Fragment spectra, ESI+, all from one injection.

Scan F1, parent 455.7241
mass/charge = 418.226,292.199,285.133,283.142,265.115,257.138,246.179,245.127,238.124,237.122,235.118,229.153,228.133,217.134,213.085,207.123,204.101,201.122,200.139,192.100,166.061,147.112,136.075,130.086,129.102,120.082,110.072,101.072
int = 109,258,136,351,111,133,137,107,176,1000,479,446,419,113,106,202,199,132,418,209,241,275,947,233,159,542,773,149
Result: Small ions: 130.086 C6H12NO2+, 120.082 C8H10N+, 101.072 C4H9N2O+. Formula: undetermined. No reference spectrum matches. tR 3.5 min.

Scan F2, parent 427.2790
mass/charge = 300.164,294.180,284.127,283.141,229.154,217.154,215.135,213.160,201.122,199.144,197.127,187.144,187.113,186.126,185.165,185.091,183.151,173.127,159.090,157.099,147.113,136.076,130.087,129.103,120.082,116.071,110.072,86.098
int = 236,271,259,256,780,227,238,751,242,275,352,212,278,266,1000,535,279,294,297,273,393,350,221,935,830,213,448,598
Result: Small ions: 130.087 C6H12NO2+, 129.103 C6H13N2O+, 116.071 C5H10NO2+. Formula: undetermined. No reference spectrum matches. tR 3.4 min.

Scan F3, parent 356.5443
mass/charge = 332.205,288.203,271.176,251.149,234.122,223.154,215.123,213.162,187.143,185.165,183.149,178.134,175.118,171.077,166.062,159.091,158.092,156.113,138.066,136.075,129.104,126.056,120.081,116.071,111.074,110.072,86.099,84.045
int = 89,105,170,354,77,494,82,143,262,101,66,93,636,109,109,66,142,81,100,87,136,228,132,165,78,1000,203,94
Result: Small ions: 138.066 C6H8N3O+, 126.056 C6H8NO2+, 120.081 C8H10N+, 116.071 C5H10NO2+, 84.045 C4H6NO+. Formula: undetermined. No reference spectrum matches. tR 3.5 min.

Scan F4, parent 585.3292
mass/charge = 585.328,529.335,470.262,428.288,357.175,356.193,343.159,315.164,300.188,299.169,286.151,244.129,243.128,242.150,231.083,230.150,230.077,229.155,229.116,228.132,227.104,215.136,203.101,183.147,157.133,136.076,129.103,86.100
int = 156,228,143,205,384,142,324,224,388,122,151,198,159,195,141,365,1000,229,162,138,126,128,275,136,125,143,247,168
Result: Small ions: 136.076 C8H10NO+, 129.103 C6H13N2O+. Formula: undetermined. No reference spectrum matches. tR 3.4 min.

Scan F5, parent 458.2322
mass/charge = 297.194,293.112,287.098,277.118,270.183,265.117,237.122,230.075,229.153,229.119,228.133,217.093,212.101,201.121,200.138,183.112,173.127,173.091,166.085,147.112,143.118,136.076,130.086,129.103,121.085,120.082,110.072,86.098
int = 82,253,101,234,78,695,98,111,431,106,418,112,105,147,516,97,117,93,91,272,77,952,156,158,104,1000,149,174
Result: Small ions: 173.091 C7H13N2O3+, 147.112 C6H15N2O2+, 143.118 C7H15N2O+, 129.103 C6H13N2O+, 120.082 C8H10N+. Formula: undetermined. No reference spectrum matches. tR 3.4 min.

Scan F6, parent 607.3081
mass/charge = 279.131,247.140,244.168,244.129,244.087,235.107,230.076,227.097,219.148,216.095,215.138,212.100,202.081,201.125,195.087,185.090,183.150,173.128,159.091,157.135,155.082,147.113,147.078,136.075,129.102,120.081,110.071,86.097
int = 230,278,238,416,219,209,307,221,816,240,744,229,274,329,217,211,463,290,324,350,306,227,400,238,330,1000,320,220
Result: Best ion formula, uncertain: C28H43N6O9+. This spectrum alone may not be enough to confirm it. tR 3.4 min.
Fragment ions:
86.097: C5H12N+
110.071: C5H8N3+
120.081: C8H10N+
129.102: C6H13N2O+
136.075: C8H10NO+
147.113: C6H15N2O2+
155.082: C7H11N2O2+
159.091: C10H11N2+
173.128: C8H17N2O2+
183.150: C10H19N2O+
185.090: C6H11N5O2+•
201.125: C9H17N2O3+
215.138: C10H19N2O3+
227.097: C5H15N4O6+
230.076: C8H12N3O5+
235.107: C12H15N2O3+
244.129: C10H18N3O4+
247.140: C9H19N4O4+
279.131: C9H19N4O6+

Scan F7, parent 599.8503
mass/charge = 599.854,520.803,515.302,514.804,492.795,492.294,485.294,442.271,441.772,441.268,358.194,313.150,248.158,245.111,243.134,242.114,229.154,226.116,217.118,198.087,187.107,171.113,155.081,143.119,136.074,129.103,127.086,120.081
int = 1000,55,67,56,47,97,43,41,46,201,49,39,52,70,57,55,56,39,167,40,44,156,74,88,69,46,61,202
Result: Small ions: 143.119 C7H15N2O+, 129.103 C6H13N2O+, 120.081 C8H10N+. Formula: undetermined. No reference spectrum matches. tR 3.5 min.

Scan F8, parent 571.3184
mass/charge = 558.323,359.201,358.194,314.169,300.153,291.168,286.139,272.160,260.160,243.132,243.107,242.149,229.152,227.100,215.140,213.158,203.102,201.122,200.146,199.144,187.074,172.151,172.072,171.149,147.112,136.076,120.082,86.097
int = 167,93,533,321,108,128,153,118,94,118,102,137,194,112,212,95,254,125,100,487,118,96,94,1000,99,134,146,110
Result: Best ion formula, uncertain: C24H43N8O8+. This spectrum alone may not be enough to confirm it. tR 3.5 min.
Fragment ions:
120.082: C8H10N+
136.076: C8H10NO+
147.112: C6H15N2O2+
171.149: C9H19N2O+
172.072: C6H10N3O3+
187.074: C10H9N3O+•
199.144: C10H19N2O2+
203.102: C8H15N2O4+
215.140: C10H19N2O3+
242.149: C11H20N3O3+
243.107: C8H19O8+
272.160: C12H22N3O4+
358.194: C11H28N5O8+

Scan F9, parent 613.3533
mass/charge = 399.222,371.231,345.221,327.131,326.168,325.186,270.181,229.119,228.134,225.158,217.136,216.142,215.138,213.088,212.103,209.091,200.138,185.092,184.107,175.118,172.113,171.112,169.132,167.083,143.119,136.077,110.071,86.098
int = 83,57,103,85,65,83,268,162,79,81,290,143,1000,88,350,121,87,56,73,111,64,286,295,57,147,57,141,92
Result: Best ion formula, uncertain: C28H49N6O9+. tR 3.4 min.
Fragment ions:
110.071: C5H8N3+
143.119: C7H15N2O+
171.112: C8H15N2O2+
172.113: C12H14N+
185.092: C8H13N2O3+
212.103: C9H14N3O3+
215.138: C10H19N2O3+
228.134: C10H18N3O3+
270.181: C13H24N3O3+
327.131: C13H19N4O6+

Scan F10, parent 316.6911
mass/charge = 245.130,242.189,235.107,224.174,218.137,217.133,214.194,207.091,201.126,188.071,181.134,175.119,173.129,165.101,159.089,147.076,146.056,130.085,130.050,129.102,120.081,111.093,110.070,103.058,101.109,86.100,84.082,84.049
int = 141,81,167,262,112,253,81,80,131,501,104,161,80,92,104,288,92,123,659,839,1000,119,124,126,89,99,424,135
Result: Formula: undetermined. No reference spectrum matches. tR 3.4 min.

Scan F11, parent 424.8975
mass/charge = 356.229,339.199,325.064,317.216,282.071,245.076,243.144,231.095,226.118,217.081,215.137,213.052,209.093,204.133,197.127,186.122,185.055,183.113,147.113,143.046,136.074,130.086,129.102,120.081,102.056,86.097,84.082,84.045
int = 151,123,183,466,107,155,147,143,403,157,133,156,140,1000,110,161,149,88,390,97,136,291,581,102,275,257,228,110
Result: Small ions: 147.113 C6H15N2O2+, 120.081 C8H10N+, 102.056 C4H8NO2+, 86.097 C5H12N+, 84.045 C4H6NO+. Formula: undetermined. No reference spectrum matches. tR 3.5 min.

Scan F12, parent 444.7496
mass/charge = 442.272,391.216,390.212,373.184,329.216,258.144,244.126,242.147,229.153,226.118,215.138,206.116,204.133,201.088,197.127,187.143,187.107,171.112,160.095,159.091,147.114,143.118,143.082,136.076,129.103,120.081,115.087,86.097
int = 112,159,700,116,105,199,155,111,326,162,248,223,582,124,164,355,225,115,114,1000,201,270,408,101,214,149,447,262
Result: Small ions: 159.091 C10H11N2+, 143.118 C7H15N2O+, 129.103 C6H13N2O+, 120.081 C8H10N+, 115.087 C5H11N2O+, 86.097 C5H12N+. Formula: undetermined. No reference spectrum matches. tR 3.4 min.

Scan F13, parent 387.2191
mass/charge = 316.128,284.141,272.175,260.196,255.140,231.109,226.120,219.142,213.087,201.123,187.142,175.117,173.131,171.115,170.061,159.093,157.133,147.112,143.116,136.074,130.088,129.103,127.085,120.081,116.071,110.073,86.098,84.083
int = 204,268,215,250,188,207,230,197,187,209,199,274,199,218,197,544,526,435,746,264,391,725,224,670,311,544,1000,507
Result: Small ions: 129.103 C6H13N2O+, 120.081 C8H10N+, 116.071 C5H10NO2+. Formula: undetermined. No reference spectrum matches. tR 3.4 min.

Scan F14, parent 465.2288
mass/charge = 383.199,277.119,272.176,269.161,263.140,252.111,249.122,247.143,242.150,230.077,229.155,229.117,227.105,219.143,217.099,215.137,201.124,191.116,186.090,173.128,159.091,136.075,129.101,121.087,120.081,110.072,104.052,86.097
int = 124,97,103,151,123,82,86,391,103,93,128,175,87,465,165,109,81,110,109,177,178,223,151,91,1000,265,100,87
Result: Small ions: 159.091 C10H11N2+, 120.081 C8H10N+, 86.097 C5H12N+. Formula: undetermined. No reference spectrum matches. tR 3.4 min.

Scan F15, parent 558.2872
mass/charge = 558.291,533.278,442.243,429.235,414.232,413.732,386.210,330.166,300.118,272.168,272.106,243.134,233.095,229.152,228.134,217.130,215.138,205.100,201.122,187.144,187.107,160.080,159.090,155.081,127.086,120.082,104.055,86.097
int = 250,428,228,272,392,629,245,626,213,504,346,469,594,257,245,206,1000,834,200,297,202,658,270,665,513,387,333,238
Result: Best ion formula, uncertain: C26H41N5NaO7+. This spectrum alone may not be enough to confirm it. tR 3.4 min.
Fragment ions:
86.097: C5H12N+
120.082: C8H10N+
127.086: C6H11N2O+
155.081: C7H11N2O2+
159.090: C8H12N2Na+
187.107: C8H15N2O3+
187.144: C9H19N2O2+
215.138: C10H19N2O3+
229.152: C9H22N2NaO3+
233.095: C17H13O+
272.106: C19H14NO+
272.168: C9H23N5NaO3+
414.232: C16H33N5NaO6+
558.291: C26H41N5NaO7+ (precursor)

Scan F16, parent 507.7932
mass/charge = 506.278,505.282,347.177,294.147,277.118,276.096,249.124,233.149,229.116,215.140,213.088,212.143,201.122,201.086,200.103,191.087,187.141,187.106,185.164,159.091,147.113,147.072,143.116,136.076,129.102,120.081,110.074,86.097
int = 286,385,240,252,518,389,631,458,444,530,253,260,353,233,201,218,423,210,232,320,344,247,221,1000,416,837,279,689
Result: Small ions: 159.091 C10H11N2+, 136.076 C8H10NO+, 120.081 C8H10N+, 86.097 C5H12N+. Formula: undetermined. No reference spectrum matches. tR 3.4 min.

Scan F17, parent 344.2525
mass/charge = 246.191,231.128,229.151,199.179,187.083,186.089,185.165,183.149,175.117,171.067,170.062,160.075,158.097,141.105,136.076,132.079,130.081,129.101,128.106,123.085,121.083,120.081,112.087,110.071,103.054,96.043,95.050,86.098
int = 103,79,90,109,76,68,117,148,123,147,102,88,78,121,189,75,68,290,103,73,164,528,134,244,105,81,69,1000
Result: Small ions: 120.081 C8H10N+, 110.071 C5H8N3+, 103.054 C8H7+, 95.050 C6H7O+. Formula: undetermined. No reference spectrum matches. tR 3.5 min.

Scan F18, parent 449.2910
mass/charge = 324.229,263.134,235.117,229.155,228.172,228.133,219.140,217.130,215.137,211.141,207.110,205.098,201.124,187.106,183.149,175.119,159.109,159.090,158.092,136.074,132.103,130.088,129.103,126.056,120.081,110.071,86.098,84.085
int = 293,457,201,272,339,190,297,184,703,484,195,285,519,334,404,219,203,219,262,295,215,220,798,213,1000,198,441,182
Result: Small ions: 132.103 C6H14NO2+, 129.103 C6H13N2O+, 120.081 C8H10N+. Formula: undetermined. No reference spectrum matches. tR 3.5 min.

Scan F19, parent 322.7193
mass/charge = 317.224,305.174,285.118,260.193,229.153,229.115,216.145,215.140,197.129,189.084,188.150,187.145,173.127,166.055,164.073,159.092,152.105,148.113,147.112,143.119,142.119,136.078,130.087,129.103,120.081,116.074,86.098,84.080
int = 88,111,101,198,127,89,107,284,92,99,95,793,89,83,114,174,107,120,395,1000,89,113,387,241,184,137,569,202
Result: Small ions: 120.081 C8H10N+, 84.080 C5H10N+. Formula: undetermined. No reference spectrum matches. tR 3.5 min.

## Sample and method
Organism: Mus musculus
Mass spectrometer: maXis 4G
Material: ileum
Extract: methanol-water (7:3)
Treatment: glycocholic acid gavage
Study: Bile acids gavage experiment
